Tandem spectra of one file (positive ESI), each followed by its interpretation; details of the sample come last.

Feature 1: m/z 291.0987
VERY STRONG: m/z 145.0313 [C6H9O2S+]
STRONG: m/z 84.0480
MEDIUM: m/z 73.0151 130.0497 [C5H8NO3+]
WEAK: m/z 102.0560 146.0352 147.0283
Likely Glutamyl-S-allylcysteine, C=CCSCC(NC(=O)CCC(N)C(=O)O)C(=O)O (C11H18N2O5S, [M+H]+). Likely class: Carboxylic acids and derivatives. Estimated probability 0.83. It comes off at 1.2 min.
Possible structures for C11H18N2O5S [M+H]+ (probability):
Glutamyl-S-allylcysteine, C=CCSCC(NC(=O)CCC(N)C(=O)O)C(=O)O 0.83
something else 0.17

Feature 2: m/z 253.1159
VERY STRONG: m/z 120.0813 [C8H10N+]
MEDIUM: m/z 121.0851 148.1113 [C10H14N+] 166.0855 [C9H12NO2+ (loss of C3H5NO2)]
WEAK: m/z 103.0562 132.0816 144.0777 149.0583 [C9H9O2+] 162.0841
Tentatively Ser-phe, NC(CO)C(=O)NC(Cc1ccccc1)C(=O)O or a related isomer (C12H16N2O4, [M+H]+). Likely class: Carboxylic acids and derivatives. Estimated probability 0.67. It comes off at 1.3 min.
Possible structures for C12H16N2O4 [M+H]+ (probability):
Ser-phe, NC(CO)C(=O)NC(Cc1ccccc1)C(=O)O 0.39
H-Phe-Ser-OH, NC(Cc1ccccc1)C(=O)NC(CO)C(=O)O 0.03
something else 0.58

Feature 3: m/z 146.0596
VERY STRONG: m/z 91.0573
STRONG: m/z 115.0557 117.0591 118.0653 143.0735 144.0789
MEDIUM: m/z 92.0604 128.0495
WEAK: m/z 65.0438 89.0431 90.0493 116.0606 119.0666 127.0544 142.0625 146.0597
Composition C9H8NO+; not identified further. Possibly formed in the source. Some main peaks are unassigned, so the spectrum may be mixed. It comes off at 1.4 min.

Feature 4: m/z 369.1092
VERY STRONG: m/z 130.0652 [C9H8N+ indolylmethyl (quinolinium)]
STRONG: m/z 174.0354 207.0561
MEDIUM: m/z 156.0685 173.0273 [C7H9O3S+]
WEAK: m/z 131.0689 149.0282 155.0597 162.0366 [C9H8NS+] 175.0373 190.0538 [C7H12NO3S+] 208.0578
Likely 3-Indolylmethyldesulfoglucosinolate, OCC1OC(SC(Cc2c[nH]c3ccccc23)=NO)C(O)C(O)C1O (C16H20N2O6S, [M+H]+). Estimated probability 0.76. It comes off at 1.6 min.
Possible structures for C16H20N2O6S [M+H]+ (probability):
3-Indolylmethyldesulfoglucosinolate, OCC1OC(SC(Cc2c[nH]c3ccccc23)=NO)C(O)C(O)C1O 0.76
something else 0.24

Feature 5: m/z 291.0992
VERY STRONG: m/z 145.0315 [C6H9O2S+]
STRONG: m/z 84.0480
MEDIUM: m/z 73.0156 99.0281 130.0503 [C5H8NO3+] 162.0574 [C6H12NO2S+]
WEAK: m/z 102.0564 [C4H8NO2+] 116.0538 [C5H10NS+] 146.0356 182.0620
[M+H]+ of C11H18N2O5S; best candidate, uncertain: CC=CSCC(NC(=O)CCC(N)C(=O)O)C(=O)O. Likely class: Carboxylic acids and derivatives. Estimated probability 0.63. It comes off at 1.7 min.
Possible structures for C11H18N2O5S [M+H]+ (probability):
CC=CSCC(NC(=O)CCC(N)C(=O)O)C(=O)O 0.63
something else 0.37

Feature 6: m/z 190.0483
VERY STRONG: m/z 162.0538 [C9H8NO2+ (loss of CO)]
STRONG: m/z 116.0508 [C8H6N+ (loss of C2H2O3)] 144.0442 [C9H6NO+ (loss of CH2O2)]
MEDIUM: m/z 89.0428
Tentatively Kynurenic acid, O=C(O)c1cc(=O)c2ccccc2[nH]1 or a related isomer (C10H7NO3, [M+H]+). Likely class: Quinolines and derivatives. Estimated probability 0.53. It comes off at 2.2 min.
Possible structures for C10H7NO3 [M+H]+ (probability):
Kynurenic acid, O=C(O)c1cc(=O)c2ccccc2[nH]1 0.39
8-hydroxy-2-quinolinecarboxylic acid, O=C(O)c1ccc2cccc(O)c2n1 0.05
something else 0.56

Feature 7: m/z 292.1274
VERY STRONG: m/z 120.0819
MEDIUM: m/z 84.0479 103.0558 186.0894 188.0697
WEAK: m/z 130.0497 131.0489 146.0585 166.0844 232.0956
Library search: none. Ranked ion formulas (unconfirmed): C14H18N3O4+ 0.53. Top candidate: [M+H]+ of C14H17N3O4. If C14H18N3O4+: fragments: 232.0956 C13H14NO3+, 188.0697 C11H10NO2+, 186.0894 C12H12NO+, 166.0844 C9H12NO2+, 131.0489 C9H7O+, 120.0819 C8H10N+, 103.0558 C8H7+. It comes off at 2.5 min.

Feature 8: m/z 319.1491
VERY STRONG: m/z 277.1269 [C13H17N4O3+ (loss of CH2N2)]
STRONG: m/z 259.1168 [C13H15N4O2+ (loss of CH4N2O)]
MEDIUM: m/z 132.0458 [C8H6NO+] 231.0751 [C12H11N2O3+ (loss of C2H8N4)] 233.1380 [C12H17N4O+ (loss of C2H2N2O2)] 278.1307 284.1122 [C14H14N5O2+ (loss of H2O + NH3)] 302.1231 [C14H16N5O3+ (loss of NH3)]
WEAK: m/z 111.0553 150.0543 [C8H8NO2+] 151.0602 [C6H7N4O+] 187.0844 230.0915 232.0782 260.1190 285.1135 303.1256 319.1498 [precursor]
Ion formula probably C14H19N6O3+. A better scan would help confirm this. Estimated probability 0.74. It comes off at 3.1 min.

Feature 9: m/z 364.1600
VERY STRONG: m/z 190.0480
MEDIUM: m/z 86.0742 87.0809 [C5H11O+] 159.0312 160.0385 [C9H6NO2+] 175.0258 193.0358 [C7H5N4O3+] 333.1436 364.1591 [precursor]
WEAK: m/z 84.0844 134.0571 136.0755 [C8H10NO+] 176.0285 191.0540 246.1429 253.1252 289.1518 334.1487 [C15H20N5O4+ (loss of CH2O)]
Ion formula probably C16H22N5O5+. Estimated probability 0.54. It comes off at 3.2 min.

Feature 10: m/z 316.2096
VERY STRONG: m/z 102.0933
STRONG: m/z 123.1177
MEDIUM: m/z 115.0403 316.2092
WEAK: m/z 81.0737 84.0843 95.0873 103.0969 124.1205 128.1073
Ion formula probably C16H30NO5+. A better scan would help confirm this. Some main peaks are unassigned, so the spectrum may be mixed. It comes off at 3.2 min.

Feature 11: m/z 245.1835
VERY STRONG: m/z 123.0921 [C7H11N2+]
STRONG: m/z 86.0992
MEDIUM: m/z 96.0700
WEAK: m/z 69.0739 78.9707 87.1044 95.0628 97.0778 102.0925 [C5H12NO+] 120.0553 123.1167 [C9H15+] 124.0948 131.0020 167.0813 168.0869
Composition C12H25N2O3+; not identified further. A better scan would help confirm this. Estimated probability 0.96. It comes off at 3.2 min.

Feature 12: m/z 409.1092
VERY STRONG: m/z 185.0408 [C6H10NaO5+] 409.1097 [precursor]
STRONG: m/z 247.0560 [C11H12NaO5+]
MEDIUM: m/z 164.1070 207.0639 219.0142 [C7H7O8+] 230.1401
WEAK: m/z 127.0411 129.1045 147.0406 [C7H8NaO2+] 175.0361 [C8H8NaO3+] 186.0446 212.1268 248.0560 281.0262 317.0356 323.0520 323.1886
Ion formula probably C17H22NaO10+. Estimated probability 0.66. It comes off at 3.4 min.
Possible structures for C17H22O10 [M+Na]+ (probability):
COOc1ccc(C=CC(=O)OC2OC(CO)C(O)C(O)C2O)cc1OC 0.18
COc1cc(C=CC(=O)OC2C(CO)OC(O)C(O)C2O)cc(OC)c1O 0.04
something else 0.78

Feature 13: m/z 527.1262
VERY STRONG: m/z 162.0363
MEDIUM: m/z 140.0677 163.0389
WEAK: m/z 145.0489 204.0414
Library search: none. Ranked ion formulas (unconfirmed): C23H24N2NaO11+ 0.10. It comes off at 3.5 min.

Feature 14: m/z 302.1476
VERY STRONG: m/z 159.0914 [C10H11N2+]
STRONG: m/z 132.0804 [C9H10N+]
MEDIUM: m/z 114.0538 [C5H8NO2+] 118.0635 [C8H8N+] 130.0667 [C9H8N+] 142.0649 [C10H8N+]
WEAK: m/z 99.0856 125.0701 [C6H9N2O+] 131.0702 144.0797 [C10H10N+] 160.0900 170.0593 [C11H8NO+] 171.0774 [C7H11N2O3+] 184.9421 185.0685 [C11H9N2O+] 204.9285 224.0963 285.1206 [C16H17N2O3+ (loss of NH3)]
[M+H]+ of C16H19N3O3; probably trp-pro, NC(Cc1c[nH]c2ccccc12)C(=O)N1CCCC1C(=O)O or a near isomer. Estimated probability 0.82. It comes off at 3.5 min.
Possible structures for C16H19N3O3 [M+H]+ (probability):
trp-pro, NC(Cc1c[nH]c2ccccc12)C(=O)N1CCCC1C(=O)O 0.82
something else 0.18

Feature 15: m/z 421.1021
VERY STRONG: m/z 167.0300 185.0406 217.0117
MEDIUM: m/z 390.0824
WEAK: m/z 130.0646 168.0337 179.0551 [C6H11O6+] 186.0446 187.0003 195.0507 201.0330 218.0164 219.0129 228.0321 229.0388 373.0784 391.0850 392.0905
Likely formula C17H22N2O7S ([M+Na]+, ion C17H22N2NaO7S+). Estimated probability 0.81. It comes off at 3.6 min.
Possible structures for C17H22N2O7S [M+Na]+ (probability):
COn1cc(CC(=NO)SC2OC(CO)C(O)C(O)C2O)c2ccccc21 (in silico) 0.20
something else 0.80

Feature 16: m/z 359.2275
VERY STRONG: m/z 86.1000 155.1165 [C8H15N2O+] 200.1375 [C9H18N3O2+]
STRONG: m/z 141.1009 [C7H13N2O+] 183.1123 [C9H15N2O2+]
MEDIUM: m/z 87.0602 113.1069 [C6H13N2+] 132.1006 [C6H14NO2+] 138.0899 [C8H12NO+] 166.0833 255.1694 [C13H23N2O3+] 325.1732
WEAK: m/z 87.1043 98.0262 99.0580 110.0249 [C5H4NO2+] 156.1196 283.1581
Likely formula C16H30N4O5 ([M+H]+, ion C16H31N4O5+). Likely class: Polypeptides. Estimated probability 1.00. It comes off at 3.7 min.
Possible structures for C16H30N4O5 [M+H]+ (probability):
Asn-Leu-Leu, CC(C)CC(NC(=O)C(CC(C)C)NC(=O)C(N)CC(N)=O)C(=O)O 0.30
something else 0.70

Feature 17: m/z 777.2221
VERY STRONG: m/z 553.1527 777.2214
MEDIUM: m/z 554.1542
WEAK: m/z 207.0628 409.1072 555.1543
Tentatively COc1cc(C=CC(=O)OC2OC(COC3OC(CO)C(O)C(O)C3O)C(OC(=O)C=Cc3cc(OC)c(O)c(OC)c3)C(O)C2O)cc(OC)c1O or a related isomer (C34H42O19, [M+Na]+). Likely class: Cinnamic acids and derivatives. Estimated probability 0.52. It comes off at 3.8 min.
Possible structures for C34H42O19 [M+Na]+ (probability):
1,2-Disinapoylgentiobiose, COc1cc(C=CC(=O)OC2OC(COC3OC(CO)C(O)C(O)C3O)C(O)C(O)C2OC(=O)C=Cc2cc(OC)c(O)c(OC)c2)cc(OC)c1O 0.21
Sibiricose A4, COc1cc(C=CC(=O)OC2C(CO)OC(OC3(CO)OC(CO)C(O)C3OC(=O)C=Cc3cc(OC)c(O)c(OC)c3)C(O)C2O)cc(OC)c1O 0.07
COc1cc(C=CC(=O)OCC2OC(OCC3OC(OC(=O)C=Cc4cc(OC)c(O)c(OC)c4)C(O)C(O)C3O)C(O)C(O)C2O)cc(OC)c1O 0.06
COc1cc(C=CC(=O)OC2OC(COC3OC(CO)C(O)C(O)C3O)C(OC(=O)C=Cc3cc(OC)c(O)c(OC)c3)C(O)C2O)cc(OC)c1O 0.04
3',6-Disinapoylsucrose, COc1cc(C=CC(=O)OCC2OC(OC3(CO)OC(CO)C(O)C3OC(=O)C=Cc3cc(OC)c(O)c(OC)c3)C(O)C(O)C2O)cc(OC)c1O 0.04
something else 0.58

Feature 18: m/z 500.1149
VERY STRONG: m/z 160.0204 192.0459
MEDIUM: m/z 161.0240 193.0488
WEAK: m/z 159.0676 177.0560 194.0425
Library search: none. Ranked ion formulas (unconfirmed): C22H23NNaO11+ 0.20. It comes off at 3.8 min.

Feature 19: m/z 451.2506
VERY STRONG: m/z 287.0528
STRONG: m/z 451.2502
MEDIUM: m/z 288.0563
Ion formula probably C20H36N4NaO6+. This ion alone may not settle the call. Some main peaks are unassigned, so the spectrum may be mixed. It comes off at 4.0 min.

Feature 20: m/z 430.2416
VERY STRONG: m/z 216.1209 [C10H18NO4+]
MEDIUM: m/z 123.1177 [C9H15+] 159.0645 [C7H11O4+] 217.1248
WEAK: m/z 99.0473 102.0942 115.0403 [C5H7O3+] 160.0668 176.0893 [C7H14NO4+] 242.1367 [C12H20NO4+] 430.2428 [precursor]
Likely COC(=O)CCC(=O)OCCN1C(C)(C)CC(OC(=O)CCC(=O)OC)CC1(C)C (C21H35NO8, [M+H]+). Likely class: Carboxylic acids and derivatives. Estimated probability 0.78. It comes off at 4.1 min.
Possible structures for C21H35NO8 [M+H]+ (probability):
COC(=O)CCC(=O)OCCN1C(C)(C)CC(OC(=O)CCC(=O)OC)CC1(C)C 0.78
something else 0.22

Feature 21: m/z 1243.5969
VERY STRONG: m/z 289.2144 [C19H29O2+]
STRONG: m/z 163.0593 [C6H11O5+] 433.3296 [C27H45O4+] 595.3840
MEDIUM: m/z 85.0317 145.0494 [C6H9O4+] 271.2023 [C19H27O+] 290.2180 325.1112 [C12H21O10+] 415.3184 [C27H43O3+] 434.3360 451.2675 757.4396 [C39H65O14+] 1243.5940 [precursor]
WEAK: m/z 127.0397 [C6H7O3+] 167.1075 [C10H15O2+] 326.1156 596.3872
Tentatively CC1CCC2(OC1)OC1CC3C4CCC5CC(OC6OC(CO)C(O)C(OC7OC(CO)C(OC8OC(CO)C(O)C(OC9OC(CO)C(O)C(O)C9O)C8OC8OC(CO)C(O)C(O)C8O)C(O)C7O)C6O)C(O)CC5(C)C4CCC3(C)C1C2C or a related isomer (C57H94O29, [M+H]+). Likely class: Steroids and steroid derivatives. Estimated probability 0.52. It comes off at 4.3 min.

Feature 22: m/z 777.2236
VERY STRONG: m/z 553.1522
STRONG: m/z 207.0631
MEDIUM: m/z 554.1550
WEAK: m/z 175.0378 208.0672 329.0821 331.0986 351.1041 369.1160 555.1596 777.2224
Tentatively COc1cc(C=CC(=O)OC2OC(COC3OC(CO)C(O)C(O)C3O)C(OC(=O)C=Cc3cc(OC)c(O)c(OC)c3)C(O)C2O)cc(OC)c1O or a related isomer (C34H42O19, [M+Na]+). Likely class: Cinnamic acids and derivatives. Estimated probability 0.52. It comes off at 4.4 min.
Possible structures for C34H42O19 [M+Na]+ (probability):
1,2-Disinapoylgentiobiose, COc1cc(C=CC(=O)OC2OC(COC3OC(CO)C(O)C(O)C3O)C(O)C(O)C2OC(=O)C=Cc2cc(OC)c(O)c(OC)c2)cc(OC)c1O 0.21
Sibiricose A4, COc1cc(C=CC(=O)OC2C(CO)OC(OC3(CO)OC(CO)C(O)C3OC(=O)C=Cc3cc(OC)c(O)c(OC)c3)C(O)C2O)cc(OC)c1O 0.07
COc1cc(C=CC(=O)OCC2OC(OCC3OC(OC(=O)C=Cc4cc(OC)c(O)c(OC)c4)C(O)C(O)C3O)C(O)C(O)C2O)cc(OC)c1O 0.06
COc1cc(C=CC(=O)OC2OC(COC3OC(CO)C(O)C(O)C3O)C(OC(=O)C=Cc3cc(OC)c(O)c(OC)c3)C(O)C2O)cc(OC)c1O 0.04
3',6-Disinapoylsucrose, COc1cc(C=CC(=O)OCC2OC(OC3(CO)OC(CO)C(O)C3OC(=O)C=Cc3cc(OC)c(O)c(OC)c3)C(O)C(O)C2O)cc(OC)c1O 0.04
something else 0.58

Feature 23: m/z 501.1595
VERY STRONG: m/z 177.0533 [C10H9O3+]
MEDIUM: m/z 145.0280 [C9H5O2+] 178.0568
WEAK: m/z 195.0641 [C10H11O4+]
Likely formula C22H30O14 ([M+H-H2O]+, ion C22H29O13+). Estimated probability 0.88. It comes off at 4.4 min.
Possible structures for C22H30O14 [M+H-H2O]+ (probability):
Sibiricose A5, COc1cc(C=CC(=O)OC2C(O)C(CO)OC2(CO)OC2OC(CO)C(O)C(O)C2O)ccc1O 0.08
Arillatose B, COc1cc(C=CC(=O)OCC2OC(OC3(CO)OC(CO)C(O)C3O)C(O)C(O)C2O)ccc1O 0.06
something else 0.86

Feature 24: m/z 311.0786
VERY STRONG: m/z 156.0760 [C6H10N3O2+]
STRONG: m/z 108.0459 156.0105 [C6H6NO2S+]
MEDIUM: m/z 92.0524 [C3H10NS+] 154.0606 [C6H8N3O2+] 218.0208 245.1012 [C12H13N4O2+ (loss of H2O2S)] 311.0782 [precursor]
WEAK: m/z 127.0508 141.0529 155.0678 157.0789 173.0569 [C6H9N2O4+] 230.0776
Likely Sulfadimethoxine, COc1cc(NS(=O)(=O)c2ccc(N)cc2)nc(OC)n1 (C12H14N4O4S, [M+H]+). Likely class: Benzene and substituted derivatives. Estimated probability 0.79. It comes off at 4.6 min.
Possible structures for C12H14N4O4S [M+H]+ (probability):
Sulfadimethoxine, COc1cc(NS(=O)(=O)c2ccc(N)cc2)nc(OC)n1 0.79
sulphamoprine, COc1cc(OC)nc(NS(=O)(=O)c2ccc(N)cc2)n1 0.09
Sulfadoxine, COc1ncnc(NS(=O)(=O)c2ccc(N)cc2)c1OC 0.05
something else 0.07

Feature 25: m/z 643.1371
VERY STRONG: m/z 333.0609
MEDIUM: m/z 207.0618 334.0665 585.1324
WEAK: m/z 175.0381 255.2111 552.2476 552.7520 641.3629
Ion formula probably C24H28N8NaO8S2+. A better scan would help confirm this. Estimated probability 0.75. It comes off at 4.6 min.

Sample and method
Source given for the study: food metagenome
MS platform: maXis
Sample: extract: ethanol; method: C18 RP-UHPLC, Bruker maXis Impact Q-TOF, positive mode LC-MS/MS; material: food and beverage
Study: Global Foodomics dataset 3500
